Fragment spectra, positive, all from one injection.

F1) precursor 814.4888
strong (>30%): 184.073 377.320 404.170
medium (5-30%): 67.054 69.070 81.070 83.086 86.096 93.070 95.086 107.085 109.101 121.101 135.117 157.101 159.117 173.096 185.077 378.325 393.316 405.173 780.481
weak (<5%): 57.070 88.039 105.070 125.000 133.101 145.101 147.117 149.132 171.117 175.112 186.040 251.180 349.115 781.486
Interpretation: Small ions: 159.117 C12H15+, 157.101 C12H13+, 135.117 C10H15+, 109.101 C8H13+, 107.085 C8H11+, 95.086 C7H11+, 93.070 C7H9+, 86.096 C5H12N+, 83.086 C6H11+, 81.070 C6H9+, 69.070 C5H9+, 67.054 C5H7+. RT 9.8 min.

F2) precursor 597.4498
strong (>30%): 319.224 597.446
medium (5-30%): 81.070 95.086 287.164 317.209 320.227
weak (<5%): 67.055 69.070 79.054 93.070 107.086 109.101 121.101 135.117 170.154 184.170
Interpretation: Best ion formula, uncertain: C36H62NaO5+. A better scan would help confirm this. Estimated probability 0.70. RT 9.8 min.
Peaks:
  67.055: C5H7+
  81.070: C6H9+
  93.070: C7H9+
  95.086: C7H11+
  287.164: C18H23O3+
  317.209: C18H30NaO3+
  319.224: C18H32NaO3+
  597.446: precursor

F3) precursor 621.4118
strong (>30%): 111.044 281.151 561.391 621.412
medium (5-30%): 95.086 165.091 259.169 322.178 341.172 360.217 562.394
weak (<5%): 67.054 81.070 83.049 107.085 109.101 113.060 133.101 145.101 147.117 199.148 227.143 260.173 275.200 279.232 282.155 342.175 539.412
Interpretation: Losses from the precursor: C2H4O2 to 561.391. Small ions: 111.044 C6H7O2+, 95.086 C7H11+. RT 9.9 min.

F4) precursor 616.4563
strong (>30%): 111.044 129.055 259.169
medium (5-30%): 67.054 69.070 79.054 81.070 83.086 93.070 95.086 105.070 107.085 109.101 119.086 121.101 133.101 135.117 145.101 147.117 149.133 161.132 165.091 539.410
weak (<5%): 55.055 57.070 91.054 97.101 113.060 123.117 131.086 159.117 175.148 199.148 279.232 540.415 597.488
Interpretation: Tentative formulas, best first: C37H62NO6+ (score 0.76, explains 100%). Under C37H62NO6+: fragment formulas: 539.410 C35H55O4+, 259.169 C17H23O2+, 175.148 C13H19+, 165.091 C10H13O2+, 161.132 C12H17+, 159.117 C12H15+, 149.133 C11H17+, 145.101 C11H13+, 135.117 C10H15+, 131.086 C10H11+, 129.055 C6H9O3+, 123.117 C9H15+, 119.086 C9H11+, 111.044 C6H7O2+, 109.101 C8H13+, 107.085 C8H11+, 105.070 C8H9+, 97.101 C7H13+, 95.086 C7H11+, 93.070 C7H9+, 83.086 C6H11+, 81.070 C6H9+, 79.054 C6H7+, 69.070 C5H9+, 67.054 C5H7+, 55.055 C4H7+. RT 9.9 min.

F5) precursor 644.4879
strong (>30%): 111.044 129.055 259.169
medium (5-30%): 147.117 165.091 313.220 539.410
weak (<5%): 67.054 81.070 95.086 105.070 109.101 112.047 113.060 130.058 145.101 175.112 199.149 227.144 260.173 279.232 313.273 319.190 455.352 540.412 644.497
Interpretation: Best ion formula, uncertain: C39H66NO6+. Estimated probability 0.58. RT 10.0 min.
Peaks:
  81.070: C6H9+
  105.070: C8H9+
  111.044: C6H7O2+
  129.055: C6H9O3+
  165.091: C10H13O2+
  259.169: C17H23O2+
  539.410: C35H55O4+

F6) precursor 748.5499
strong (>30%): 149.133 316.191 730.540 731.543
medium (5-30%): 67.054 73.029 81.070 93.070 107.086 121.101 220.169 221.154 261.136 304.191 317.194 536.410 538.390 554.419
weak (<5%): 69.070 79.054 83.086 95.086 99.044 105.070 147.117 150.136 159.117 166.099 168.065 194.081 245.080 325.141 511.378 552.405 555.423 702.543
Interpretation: Losses from the precursor: H2O to 730.540. Small ions: 149.133 C11H17+, 107.086 C8H11+, 93.070 C7H9+, 81.070 C6H9+, 73.029 C3H5O2+, 67.054 C5H7+. RT 10.4 min.

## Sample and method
Source: Alternaria
MS platform: Q Exactive
Study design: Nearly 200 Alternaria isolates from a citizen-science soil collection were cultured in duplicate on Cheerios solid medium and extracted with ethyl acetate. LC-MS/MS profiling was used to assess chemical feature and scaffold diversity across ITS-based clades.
Material: fungal culture extract
Time: 3 weeks
Extract: ethyl acetate
Method: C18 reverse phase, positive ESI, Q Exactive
Study: Chemical and Genetic Fungal Diversity
